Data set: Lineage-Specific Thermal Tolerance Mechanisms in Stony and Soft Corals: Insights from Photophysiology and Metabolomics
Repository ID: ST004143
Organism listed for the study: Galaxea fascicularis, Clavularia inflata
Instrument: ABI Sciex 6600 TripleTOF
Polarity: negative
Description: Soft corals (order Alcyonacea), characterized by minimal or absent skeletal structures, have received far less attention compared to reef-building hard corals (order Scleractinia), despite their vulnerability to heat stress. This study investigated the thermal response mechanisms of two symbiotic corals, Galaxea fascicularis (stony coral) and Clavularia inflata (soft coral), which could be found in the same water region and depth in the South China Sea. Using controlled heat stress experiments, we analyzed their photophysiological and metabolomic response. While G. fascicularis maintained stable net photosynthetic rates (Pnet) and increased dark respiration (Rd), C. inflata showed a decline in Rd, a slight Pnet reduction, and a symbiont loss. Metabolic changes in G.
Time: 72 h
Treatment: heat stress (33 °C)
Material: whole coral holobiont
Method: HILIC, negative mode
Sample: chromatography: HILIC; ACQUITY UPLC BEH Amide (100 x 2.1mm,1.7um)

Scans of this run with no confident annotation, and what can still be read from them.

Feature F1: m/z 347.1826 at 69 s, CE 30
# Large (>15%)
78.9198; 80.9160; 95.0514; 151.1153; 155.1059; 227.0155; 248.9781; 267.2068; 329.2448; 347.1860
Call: Fragments with one fitting formula: 95.0514 C6H7O-. No confident formula. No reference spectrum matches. The spectrum may be mixed.

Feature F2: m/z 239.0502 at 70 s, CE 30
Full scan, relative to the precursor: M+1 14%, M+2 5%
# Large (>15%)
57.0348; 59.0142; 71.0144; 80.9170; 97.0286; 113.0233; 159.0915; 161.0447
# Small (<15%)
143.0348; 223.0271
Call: [M-H]- of C10H12N2O3S; best candidate, uncertain: 2-(1H-indol-3-yl)ethylsulfamic acid, O=S(=O)(O)NCCc1c[nH]c2ccccc12. A better scan would help confirm this.
Ranked candidates for C10H12N2O3S [M-H]-: 2-(1H-indol-3-yl)ethylsulfamic acid, O=S(=O)(O)NCCc1c[nH]c2ccccc12: 0.69 | not listed: 0.31
Assigned peaks: 57.0348: C3H5O- | 59.0142: C2H3O2- | 71.0144: C3H3O2- | 97.0286: C5H5O2- | 113.0233: C5H5O3- | 159.0915: C10H11N2-

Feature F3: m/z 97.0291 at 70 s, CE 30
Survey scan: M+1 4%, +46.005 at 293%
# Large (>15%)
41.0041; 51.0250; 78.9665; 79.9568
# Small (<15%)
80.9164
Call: Best ion formula, uncertain: C5H5O2-.

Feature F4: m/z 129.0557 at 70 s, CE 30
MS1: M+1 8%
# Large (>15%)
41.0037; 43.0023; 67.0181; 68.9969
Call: C6H9O3-; most likely C6H10O3 as [M-H]-. No structure assigned.
Ranked candidates for C6H10O3 [M-H]-: 5-hydroxy-2-methoxypent-1-en-3-one, C=C(OC)C(=O)CCO: 0.10 | 6-hydroxy-3-oxohexanal, O=CCC(=O)CCCO: 0.03 | not listed: 0.87
Assigned peaks: 41.0037: C2HO- | 67.0181: C4H3O-

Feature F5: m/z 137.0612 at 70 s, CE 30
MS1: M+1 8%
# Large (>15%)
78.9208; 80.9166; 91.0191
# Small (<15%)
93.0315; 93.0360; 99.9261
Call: Composition C8H9O2-; not identified further. A better scan would help confirm this. Much of the strong signal is not assigned to this ion.

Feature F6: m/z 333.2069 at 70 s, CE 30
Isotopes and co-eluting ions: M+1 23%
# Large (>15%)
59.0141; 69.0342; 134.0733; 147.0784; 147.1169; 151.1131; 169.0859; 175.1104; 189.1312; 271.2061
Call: C20H29O4-; most likely C20H30O4 as [M-H]-. No structure assigned.
Assigned peaks: 59.0141: C2H3O2- | 69.0342: C4H5O- | 134.0733: C9H10O-• | 147.1169: C11H15- | 151.1131: C10H15O- | 169.0859: C9H13O3- | 271.2061: C19H27O-

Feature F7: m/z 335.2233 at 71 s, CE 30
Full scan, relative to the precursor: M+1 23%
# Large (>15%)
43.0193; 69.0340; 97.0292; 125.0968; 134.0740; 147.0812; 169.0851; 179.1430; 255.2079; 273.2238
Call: C20H31O4-; most likely C20H32O4 as [M-H]-. No structure assigned.
Assigned peaks: 43.0193: C2H3O- | 69.0340: C4H5O- | 97.0292: C5H5O2- | 125.0968: C8H13O- | 134.0740: C9H10O-• | 147.0812: C10H11O- | 179.1430: C12H19O- | 273.2238: C19H29O-

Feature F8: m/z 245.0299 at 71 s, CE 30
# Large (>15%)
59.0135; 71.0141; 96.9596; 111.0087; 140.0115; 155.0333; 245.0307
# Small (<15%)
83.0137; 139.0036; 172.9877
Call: Fragments with one fitting formula: 111.0087 C5H3O3-, 83.0137 C4H3O2-, 71.0141 C3H3O2-, 59.0135 C2H3O2-. No confident formula. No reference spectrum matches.
